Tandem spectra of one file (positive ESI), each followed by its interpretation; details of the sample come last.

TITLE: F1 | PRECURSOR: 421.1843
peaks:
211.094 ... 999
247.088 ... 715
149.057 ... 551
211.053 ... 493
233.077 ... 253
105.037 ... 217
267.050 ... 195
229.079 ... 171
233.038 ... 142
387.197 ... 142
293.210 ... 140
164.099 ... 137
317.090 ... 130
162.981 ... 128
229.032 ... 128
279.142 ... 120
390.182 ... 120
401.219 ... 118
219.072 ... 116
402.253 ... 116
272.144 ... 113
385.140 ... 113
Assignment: Ion formula C22H29O8+; adduct and structure open. Another ion of the same compound would help confirm this. Much of the strong signal is not assigned to this ion. Eluted at 198 s.

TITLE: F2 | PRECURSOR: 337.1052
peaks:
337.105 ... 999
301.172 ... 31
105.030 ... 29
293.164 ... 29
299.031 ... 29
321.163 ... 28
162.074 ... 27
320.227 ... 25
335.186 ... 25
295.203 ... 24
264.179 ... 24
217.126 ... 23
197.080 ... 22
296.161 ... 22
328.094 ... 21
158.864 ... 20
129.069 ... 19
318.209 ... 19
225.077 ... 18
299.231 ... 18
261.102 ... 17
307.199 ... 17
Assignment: Best ion formula, uncertain: C18H18NaO5+. This scan alone may not settle the call. Eluted at 198 s.

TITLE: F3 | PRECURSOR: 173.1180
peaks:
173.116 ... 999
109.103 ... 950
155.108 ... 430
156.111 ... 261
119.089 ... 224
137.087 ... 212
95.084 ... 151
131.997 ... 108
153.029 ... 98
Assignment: Precursor loses H2O to 155.108, CH2O2 + H2O to 109.103. Best ion formula, uncertain: C9H17O3+. This scan alone may not settle the call. Much of the strong signal is not assigned to this ion. Eluted at 199 s.

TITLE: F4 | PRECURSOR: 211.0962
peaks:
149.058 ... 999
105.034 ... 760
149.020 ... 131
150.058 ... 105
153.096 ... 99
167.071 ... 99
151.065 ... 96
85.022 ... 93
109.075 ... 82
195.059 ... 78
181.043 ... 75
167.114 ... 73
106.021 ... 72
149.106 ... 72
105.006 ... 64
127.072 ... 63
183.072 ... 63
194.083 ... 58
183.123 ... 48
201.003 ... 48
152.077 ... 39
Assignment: [M+H]+ of C11H14O4, probably 2-(2-Hydroxyethoxy)ethyl benzoate, O=C(OCCOCCO)c1ccccc1. Likely class: Benzene and substituted derivatives. This scan alone may not settle the call. Eluted at 199 s.
Chance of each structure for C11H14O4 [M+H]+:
2-(2-Hydroxyethoxy)ethyl benzoate, O=C(OCCOCCO)c1ccccc1 (71%)
not listed (29%)

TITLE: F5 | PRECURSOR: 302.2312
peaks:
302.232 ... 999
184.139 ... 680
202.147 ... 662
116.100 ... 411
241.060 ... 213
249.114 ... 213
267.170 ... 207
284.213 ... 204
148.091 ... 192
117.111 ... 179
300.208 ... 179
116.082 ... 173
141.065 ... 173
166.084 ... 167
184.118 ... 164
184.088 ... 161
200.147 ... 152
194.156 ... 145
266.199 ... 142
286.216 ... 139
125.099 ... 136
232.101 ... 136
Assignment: Best ion formula, uncertain: C16H32NO4+. This scan alone may not settle the call. Much of the strong signal is not assigned to this ion. Eluted at 200 s.

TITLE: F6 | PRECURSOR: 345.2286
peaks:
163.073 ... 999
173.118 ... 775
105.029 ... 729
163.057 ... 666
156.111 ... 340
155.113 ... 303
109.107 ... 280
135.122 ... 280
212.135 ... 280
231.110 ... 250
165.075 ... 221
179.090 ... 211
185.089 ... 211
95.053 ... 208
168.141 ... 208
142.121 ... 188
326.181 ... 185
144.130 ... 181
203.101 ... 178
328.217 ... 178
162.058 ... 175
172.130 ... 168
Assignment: Best ion formula, uncertain: C18H33O6+. This scan alone may not settle the call. Much of the strong signal is not assigned to this ion. Eluted at 200 s.

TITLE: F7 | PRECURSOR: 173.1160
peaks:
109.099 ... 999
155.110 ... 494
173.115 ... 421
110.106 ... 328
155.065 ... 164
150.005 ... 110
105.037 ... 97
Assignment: Precursor loses CH2O2 + H2O to 109.099. Ion formula C9H17O3+; adduct and structure open. This scan alone may not settle the call. Much of the strong signal is not assigned to this ion. Eluted at 201 s.

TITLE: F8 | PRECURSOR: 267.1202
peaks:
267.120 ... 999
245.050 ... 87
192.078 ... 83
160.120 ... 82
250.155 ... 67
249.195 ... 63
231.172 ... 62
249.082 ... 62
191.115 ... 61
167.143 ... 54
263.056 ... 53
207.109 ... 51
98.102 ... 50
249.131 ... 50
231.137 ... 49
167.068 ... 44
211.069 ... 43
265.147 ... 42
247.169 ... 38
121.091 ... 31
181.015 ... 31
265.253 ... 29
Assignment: Best ion formula, uncertain: C12H20NaO5+. Another ion of the same compound would help confirm this. Eluted at 201 s.

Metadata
Organism: Homo sapiens
Mass spectrometer: maXis
Extract: 80% methanol
Treatment: decomposition of donor body outdoors
Clinical group: deceased
Method: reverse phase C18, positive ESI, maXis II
Material: skin swab
Dataset: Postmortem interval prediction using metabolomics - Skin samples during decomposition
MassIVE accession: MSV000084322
